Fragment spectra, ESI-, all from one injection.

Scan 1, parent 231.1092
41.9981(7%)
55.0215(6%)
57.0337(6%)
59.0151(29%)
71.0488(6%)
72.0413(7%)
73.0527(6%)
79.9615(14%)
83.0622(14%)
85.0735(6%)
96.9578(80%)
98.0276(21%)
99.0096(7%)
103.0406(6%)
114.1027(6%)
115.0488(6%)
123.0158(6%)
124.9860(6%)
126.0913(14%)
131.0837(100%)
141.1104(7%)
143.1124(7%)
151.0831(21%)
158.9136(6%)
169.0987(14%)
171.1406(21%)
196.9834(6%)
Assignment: Small ions: 83.0622 C4H7N2-, 59.0151 C2H3O2-, 57.0337 C3H5O-. No formula scored well. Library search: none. RT 6.8 min.

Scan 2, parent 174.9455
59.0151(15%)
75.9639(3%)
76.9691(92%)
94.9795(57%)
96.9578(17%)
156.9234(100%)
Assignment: Reads as inorganic or metal-containing ion. Confidence 0.80. RT 6.8 min.

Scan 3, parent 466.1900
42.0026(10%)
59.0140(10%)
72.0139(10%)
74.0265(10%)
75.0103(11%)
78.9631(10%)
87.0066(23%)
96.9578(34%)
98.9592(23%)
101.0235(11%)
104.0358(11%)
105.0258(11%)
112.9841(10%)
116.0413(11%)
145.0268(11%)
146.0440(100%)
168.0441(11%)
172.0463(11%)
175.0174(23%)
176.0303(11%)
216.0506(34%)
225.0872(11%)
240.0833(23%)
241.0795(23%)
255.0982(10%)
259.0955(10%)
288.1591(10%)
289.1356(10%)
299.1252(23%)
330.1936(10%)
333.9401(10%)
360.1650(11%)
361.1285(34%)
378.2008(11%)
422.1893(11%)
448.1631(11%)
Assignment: Small ions: 104.0358 C3H6NO3-, 75.0103 C2H3O3-, 74.0265 C2H4NO2-, 59.0140 C2H3O2-. No formula scored well. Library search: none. RT 6.8 min.

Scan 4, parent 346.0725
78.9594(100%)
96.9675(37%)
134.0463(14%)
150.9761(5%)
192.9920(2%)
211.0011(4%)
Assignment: Reads as inorganic or metal-containing ion. Confidence 0.80. RT 6.9 min.

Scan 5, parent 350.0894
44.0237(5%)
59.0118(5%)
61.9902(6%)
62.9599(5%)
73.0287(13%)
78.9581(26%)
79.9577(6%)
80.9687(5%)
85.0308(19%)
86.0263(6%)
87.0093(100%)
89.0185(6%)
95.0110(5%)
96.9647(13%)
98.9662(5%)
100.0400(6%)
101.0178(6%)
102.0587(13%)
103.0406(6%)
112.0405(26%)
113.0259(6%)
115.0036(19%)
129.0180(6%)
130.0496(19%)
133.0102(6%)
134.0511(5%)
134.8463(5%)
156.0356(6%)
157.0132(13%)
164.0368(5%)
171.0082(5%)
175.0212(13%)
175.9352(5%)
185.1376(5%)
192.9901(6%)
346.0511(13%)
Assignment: Small ions: 115.0036 C4H3O4-, 113.0259 C5H5O3-, 103.0406 C4H7O3-, 87.0093 C3H3O3-, 86.0263 C3H4NO2-, 85.0308 C4H5O2-, 73.0287 C3H5O2-. No formula scored well. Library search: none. RT 6.9 min.

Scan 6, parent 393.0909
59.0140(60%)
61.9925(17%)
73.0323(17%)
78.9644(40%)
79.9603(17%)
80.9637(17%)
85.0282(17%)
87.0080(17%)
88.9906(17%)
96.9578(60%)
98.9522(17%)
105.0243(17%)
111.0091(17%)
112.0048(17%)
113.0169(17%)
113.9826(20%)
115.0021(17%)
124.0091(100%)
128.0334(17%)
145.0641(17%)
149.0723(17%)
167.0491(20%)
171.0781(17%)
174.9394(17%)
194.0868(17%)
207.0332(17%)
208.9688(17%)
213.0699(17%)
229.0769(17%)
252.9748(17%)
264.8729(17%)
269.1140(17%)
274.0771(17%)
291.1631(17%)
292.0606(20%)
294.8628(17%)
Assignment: Small ions: 112.0048 C4H2NO3-, 87.0080 C3H3O3-, 59.0140 C2H3O2-. No formula scored well. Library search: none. RT 6.9 min.

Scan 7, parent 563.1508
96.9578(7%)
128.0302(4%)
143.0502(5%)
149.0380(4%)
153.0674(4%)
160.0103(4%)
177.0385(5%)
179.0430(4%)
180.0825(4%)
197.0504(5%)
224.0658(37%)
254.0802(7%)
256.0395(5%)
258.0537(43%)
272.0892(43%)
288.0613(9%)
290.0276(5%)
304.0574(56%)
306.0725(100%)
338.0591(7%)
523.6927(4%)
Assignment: Tentative formulas, best first: C31H26ClF2N2O4- (score 0.41, explains 100%). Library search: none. RT 6.9 min.

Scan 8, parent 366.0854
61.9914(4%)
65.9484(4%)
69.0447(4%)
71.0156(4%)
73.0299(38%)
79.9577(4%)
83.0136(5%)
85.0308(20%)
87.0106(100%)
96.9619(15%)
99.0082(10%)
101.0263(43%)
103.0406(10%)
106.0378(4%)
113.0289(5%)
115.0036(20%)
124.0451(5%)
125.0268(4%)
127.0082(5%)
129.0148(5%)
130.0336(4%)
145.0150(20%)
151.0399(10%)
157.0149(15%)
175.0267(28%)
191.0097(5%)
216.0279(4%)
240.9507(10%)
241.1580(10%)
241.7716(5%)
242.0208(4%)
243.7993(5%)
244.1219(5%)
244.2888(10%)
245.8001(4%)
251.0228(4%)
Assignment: Small ions: 115.0036 C4H3O4-, 103.0406 C4H7O3-, 87.0106 C3H3O3-, 85.0308 C4H5O2-, 73.0299 C3H5O2-. Tentative formulas, best first: C13H20NO9S- (score 0.24, explains 85%); C13H22NO7P2- (score 0.21, explains 85%). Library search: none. RT 6.9 min.

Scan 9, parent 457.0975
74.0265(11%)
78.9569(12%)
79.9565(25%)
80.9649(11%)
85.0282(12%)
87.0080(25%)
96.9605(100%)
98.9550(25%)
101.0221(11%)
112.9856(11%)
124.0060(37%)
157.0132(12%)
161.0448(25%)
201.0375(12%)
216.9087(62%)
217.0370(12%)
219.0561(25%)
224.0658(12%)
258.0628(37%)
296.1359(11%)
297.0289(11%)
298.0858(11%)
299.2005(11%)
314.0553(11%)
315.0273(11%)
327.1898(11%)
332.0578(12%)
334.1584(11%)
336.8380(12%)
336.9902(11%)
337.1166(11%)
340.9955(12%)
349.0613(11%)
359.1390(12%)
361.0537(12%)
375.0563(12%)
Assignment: Small ions: 87.0080 C3H3O3-, 74.0265 C2H4NO2-. No formula scored well. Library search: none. The spectrum may be mixed. RT 6.9 min.

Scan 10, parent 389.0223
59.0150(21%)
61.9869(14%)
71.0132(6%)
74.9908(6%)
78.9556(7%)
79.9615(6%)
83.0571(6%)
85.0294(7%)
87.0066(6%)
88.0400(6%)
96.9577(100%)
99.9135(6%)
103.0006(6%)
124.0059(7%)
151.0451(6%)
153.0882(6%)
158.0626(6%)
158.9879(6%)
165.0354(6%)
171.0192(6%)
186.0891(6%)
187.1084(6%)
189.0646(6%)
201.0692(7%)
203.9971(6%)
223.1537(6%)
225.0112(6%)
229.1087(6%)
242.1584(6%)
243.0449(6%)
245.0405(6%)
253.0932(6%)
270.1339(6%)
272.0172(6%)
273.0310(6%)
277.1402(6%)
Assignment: Small ions: 88.0400 C3H6NO2-, 71.0132 C3H3O2-, 59.0150 C2H3O2-. No formula scored well. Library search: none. RT 6.9 min.

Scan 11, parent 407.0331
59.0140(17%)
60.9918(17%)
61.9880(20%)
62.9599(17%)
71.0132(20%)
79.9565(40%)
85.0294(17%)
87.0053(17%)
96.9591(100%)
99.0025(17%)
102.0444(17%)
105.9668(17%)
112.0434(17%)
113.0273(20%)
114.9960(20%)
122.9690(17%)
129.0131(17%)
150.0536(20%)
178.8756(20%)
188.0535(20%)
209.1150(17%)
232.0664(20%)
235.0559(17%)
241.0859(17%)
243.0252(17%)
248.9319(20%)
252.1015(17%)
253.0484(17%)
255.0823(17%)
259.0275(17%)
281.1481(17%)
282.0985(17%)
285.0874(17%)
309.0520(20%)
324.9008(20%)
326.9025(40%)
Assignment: Small ions: 71.0132 C3H3O2-, 59.0140 C2H3O2-. No formula scored well. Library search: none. RT 6.9 min.

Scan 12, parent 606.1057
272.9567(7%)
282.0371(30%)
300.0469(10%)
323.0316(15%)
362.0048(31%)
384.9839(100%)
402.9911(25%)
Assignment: Tentative formulas, best first: C19H29NO19P- (score 0.38, explains 100%). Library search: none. RT 6.9 min.

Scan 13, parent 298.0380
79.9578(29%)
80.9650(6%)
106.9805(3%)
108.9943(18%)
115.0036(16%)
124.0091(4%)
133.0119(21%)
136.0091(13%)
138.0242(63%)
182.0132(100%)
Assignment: Tentative formulas, best first: C12H12NO6S- (score 0.89, explains 97%). Top candidate: [M-H]- of C12H13NO6S. Under C12H12NO6S-: main product ions: 182.0132 C4H8NO5S-, 136.0091 C3H6NO3S-, 133.0119 C8H5S-, 115.0036 C4H3O4-, 80.9650 HO3S-. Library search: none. RT 6.9 min.

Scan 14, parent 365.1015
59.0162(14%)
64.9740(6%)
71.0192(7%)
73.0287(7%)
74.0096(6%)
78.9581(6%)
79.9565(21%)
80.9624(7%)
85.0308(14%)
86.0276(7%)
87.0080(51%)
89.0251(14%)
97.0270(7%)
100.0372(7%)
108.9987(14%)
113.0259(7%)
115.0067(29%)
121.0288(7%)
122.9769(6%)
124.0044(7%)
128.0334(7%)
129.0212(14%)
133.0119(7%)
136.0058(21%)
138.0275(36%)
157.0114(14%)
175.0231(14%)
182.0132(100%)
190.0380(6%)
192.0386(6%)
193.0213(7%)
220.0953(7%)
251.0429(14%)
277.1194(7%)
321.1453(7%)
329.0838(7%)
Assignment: Small ions: 113.0259 C5H5O3-, 89.0251 C3H5O3-, 87.0080 C3H3O3-, 85.0308 C4H5O2-, 73.0287 C3H5O2-. Tentative formulas, best first: C13H21N2O8S- (score 0.18, explains 83%). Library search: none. RT 6.9 min.

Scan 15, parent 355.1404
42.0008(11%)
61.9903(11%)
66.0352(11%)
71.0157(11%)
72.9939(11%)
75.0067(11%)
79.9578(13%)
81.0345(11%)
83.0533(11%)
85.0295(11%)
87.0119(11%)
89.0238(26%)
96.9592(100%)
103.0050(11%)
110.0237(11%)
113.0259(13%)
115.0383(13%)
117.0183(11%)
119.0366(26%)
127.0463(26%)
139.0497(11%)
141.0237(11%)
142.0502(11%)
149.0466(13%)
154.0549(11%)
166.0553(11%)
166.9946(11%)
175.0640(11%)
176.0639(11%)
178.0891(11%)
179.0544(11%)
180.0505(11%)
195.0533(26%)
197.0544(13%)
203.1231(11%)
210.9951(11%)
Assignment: Small ions: 113.0259 C5H5O3-, 103.0050 C3H3O4-, 89.0238 C3H5O3-, 72.9939 C2HO3-, 71.0157 C3H3O2-. Commonly read as 89.0238 (lactate), though other structures fit. No formula scored well. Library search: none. RT 6.9 min.

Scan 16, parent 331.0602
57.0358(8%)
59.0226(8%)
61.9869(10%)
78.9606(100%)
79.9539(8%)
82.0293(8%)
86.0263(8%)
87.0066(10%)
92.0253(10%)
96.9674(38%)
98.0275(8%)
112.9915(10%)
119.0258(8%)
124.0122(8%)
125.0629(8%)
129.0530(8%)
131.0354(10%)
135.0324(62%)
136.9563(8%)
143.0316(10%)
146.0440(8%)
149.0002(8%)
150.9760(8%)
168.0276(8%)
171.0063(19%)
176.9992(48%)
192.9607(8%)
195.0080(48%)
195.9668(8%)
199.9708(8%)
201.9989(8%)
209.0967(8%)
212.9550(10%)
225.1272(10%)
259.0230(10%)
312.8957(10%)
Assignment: Small ions: 86.0263 C3H4NO2-, 57.0358 C3H5O-. No formula scored well. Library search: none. RT 6.9 min.

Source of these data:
Organism or sample type: Haliotis discus hannai
MS platform: ABI Sciex 5600 TripleTOF
Study design: Juvenile Pacific abalone were acclimated at 10 °C or 30 °C for 62 days, then exposed to acute 31 °C heat stress. Hepatopancreas metabolomes were compared before and after heat exposure to study metabolic adaptation to heat.
Run details: material: hepatopancreas; treatment: 31 °C acute heat for 3 hours; acclimation: 30 °C for 62 days; method: negative ion mode, HILIC; heat exposure: group H exposure to 31°C for 3hours
Study: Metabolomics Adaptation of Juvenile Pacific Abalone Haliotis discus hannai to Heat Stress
